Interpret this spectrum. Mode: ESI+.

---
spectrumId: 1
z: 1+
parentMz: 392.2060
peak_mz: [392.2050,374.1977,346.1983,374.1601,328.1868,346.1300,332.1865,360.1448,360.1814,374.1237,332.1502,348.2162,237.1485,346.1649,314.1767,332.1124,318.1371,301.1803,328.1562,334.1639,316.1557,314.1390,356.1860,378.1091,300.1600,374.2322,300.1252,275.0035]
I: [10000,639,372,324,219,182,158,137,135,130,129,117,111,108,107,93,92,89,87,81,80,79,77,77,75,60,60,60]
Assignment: Ion formula probably C21H30NO6+. It comes off at 3.9 min.

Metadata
Source given for the study: environmental samples
MS platform: Q Exactive
Setting: California Current Ecosystem, deep water (>500 m)
Material: deep seawater dissolved organic matter
Study: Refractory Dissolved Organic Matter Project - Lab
